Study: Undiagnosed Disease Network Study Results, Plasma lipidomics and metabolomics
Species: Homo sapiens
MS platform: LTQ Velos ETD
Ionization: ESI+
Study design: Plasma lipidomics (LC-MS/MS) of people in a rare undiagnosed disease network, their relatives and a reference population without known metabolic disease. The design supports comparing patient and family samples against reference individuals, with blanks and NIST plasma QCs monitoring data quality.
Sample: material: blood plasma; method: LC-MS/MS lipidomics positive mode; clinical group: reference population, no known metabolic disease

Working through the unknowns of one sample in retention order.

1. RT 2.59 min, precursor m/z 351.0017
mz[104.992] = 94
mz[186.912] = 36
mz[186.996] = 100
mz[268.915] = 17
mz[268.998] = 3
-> Likely salt cluster ion: C8H12O8Na5+. Estimated probability 0.97.

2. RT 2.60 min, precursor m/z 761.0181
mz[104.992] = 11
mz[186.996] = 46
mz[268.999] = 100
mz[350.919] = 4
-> Likely salt cluster ion: C18H27O18Na10+. Estimated probability 0.85.

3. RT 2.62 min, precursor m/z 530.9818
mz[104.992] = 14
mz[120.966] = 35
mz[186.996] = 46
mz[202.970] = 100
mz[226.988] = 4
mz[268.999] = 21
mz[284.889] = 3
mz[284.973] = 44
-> Likely inorganic or metal-containing ion. Estimated probability 0.80.

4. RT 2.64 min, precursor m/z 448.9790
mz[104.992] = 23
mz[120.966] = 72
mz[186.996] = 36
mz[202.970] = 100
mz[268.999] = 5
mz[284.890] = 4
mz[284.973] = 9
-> Likely inorganic or metal-containing ion. Estimated probability 0.80.

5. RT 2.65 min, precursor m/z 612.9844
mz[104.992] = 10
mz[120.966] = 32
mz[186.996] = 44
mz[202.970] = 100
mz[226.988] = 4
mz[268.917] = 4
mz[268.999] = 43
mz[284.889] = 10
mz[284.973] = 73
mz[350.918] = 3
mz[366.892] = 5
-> Likely inorganic or metal-containing ion. Estimated probability 0.80.

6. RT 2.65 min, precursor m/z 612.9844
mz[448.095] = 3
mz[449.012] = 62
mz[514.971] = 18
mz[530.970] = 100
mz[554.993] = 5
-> Likely inorganic or metal-containing ion. This scan alone may not settle the call. Estimated probability 0.78.

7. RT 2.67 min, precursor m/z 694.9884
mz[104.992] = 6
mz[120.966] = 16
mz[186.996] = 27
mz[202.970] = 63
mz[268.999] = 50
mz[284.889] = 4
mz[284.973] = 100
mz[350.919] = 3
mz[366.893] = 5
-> Likely inorganic or metal-containing ion. Estimated probability 0.80.

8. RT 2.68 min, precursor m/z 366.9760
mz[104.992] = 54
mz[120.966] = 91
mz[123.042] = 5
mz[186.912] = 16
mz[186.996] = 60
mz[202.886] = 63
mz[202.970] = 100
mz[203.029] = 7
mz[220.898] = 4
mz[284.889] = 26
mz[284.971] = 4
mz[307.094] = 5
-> Likely salt cluster ion: C6H12O10PNa4+. Estimated probability 0.72.

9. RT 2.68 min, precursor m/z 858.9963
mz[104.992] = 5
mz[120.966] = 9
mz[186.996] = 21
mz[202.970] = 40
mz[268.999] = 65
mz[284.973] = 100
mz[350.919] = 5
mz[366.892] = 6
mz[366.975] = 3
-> Likely salt cluster ion: C20H30O20Na10K+. Estimated probability 0.86.

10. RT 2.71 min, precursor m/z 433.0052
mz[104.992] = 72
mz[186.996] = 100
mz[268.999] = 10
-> Likely salt cluster ion: C10H15O10Na6+. Estimated probability 0.87.

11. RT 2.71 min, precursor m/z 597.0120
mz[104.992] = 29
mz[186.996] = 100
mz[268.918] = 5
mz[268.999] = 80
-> Likely salt cluster ion: C14H21O14Na8+. Estimated probability 0.94.

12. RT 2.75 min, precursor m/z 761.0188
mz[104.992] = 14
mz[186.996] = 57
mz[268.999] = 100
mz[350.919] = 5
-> Likely salt cluster ion: C18H27O18Na10+. Estimated probability 0.85.

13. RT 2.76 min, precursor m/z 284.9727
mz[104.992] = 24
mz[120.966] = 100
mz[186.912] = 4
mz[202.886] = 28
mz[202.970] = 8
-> Likely inorganic or metal-containing ion. Estimated probability 0.80.

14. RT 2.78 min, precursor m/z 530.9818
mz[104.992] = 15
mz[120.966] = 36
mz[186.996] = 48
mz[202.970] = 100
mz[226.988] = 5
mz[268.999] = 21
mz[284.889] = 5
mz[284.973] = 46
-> Likely inorganic or metal-containing ion. Estimated probability 0.80.

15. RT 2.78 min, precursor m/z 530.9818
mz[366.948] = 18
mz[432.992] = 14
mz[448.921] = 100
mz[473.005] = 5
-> Likely inorganic or metal-containing ion. This scan alone may not settle the call. Estimated probability 0.78.

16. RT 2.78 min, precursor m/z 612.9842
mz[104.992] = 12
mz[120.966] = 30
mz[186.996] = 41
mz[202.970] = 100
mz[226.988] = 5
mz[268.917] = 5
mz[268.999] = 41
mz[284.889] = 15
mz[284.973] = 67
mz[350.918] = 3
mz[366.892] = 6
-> Likely inorganic or metal-containing ion. Estimated probability 0.80.

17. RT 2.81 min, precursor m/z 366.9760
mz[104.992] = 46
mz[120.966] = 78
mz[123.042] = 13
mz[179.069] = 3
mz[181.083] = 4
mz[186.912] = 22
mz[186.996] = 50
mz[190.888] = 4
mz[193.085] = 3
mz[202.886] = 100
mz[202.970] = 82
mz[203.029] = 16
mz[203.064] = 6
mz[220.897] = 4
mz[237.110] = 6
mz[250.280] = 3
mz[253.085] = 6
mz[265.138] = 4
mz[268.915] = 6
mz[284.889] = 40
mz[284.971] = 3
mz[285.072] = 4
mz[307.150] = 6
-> Likely salt cluster ion: C6H12O10PNa4+. Estimated probability 0.72.

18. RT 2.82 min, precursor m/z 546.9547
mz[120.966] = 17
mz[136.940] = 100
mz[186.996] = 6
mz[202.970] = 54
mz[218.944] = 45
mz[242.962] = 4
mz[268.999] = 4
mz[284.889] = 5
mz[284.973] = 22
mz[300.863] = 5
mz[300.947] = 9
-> Likely inorganic or metal-containing ion. Estimated probability 0.80.

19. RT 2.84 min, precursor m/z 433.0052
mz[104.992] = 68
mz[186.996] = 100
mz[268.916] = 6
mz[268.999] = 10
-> Likely salt cluster ion: C10H15O10Na6+. Estimated probability 0.87.
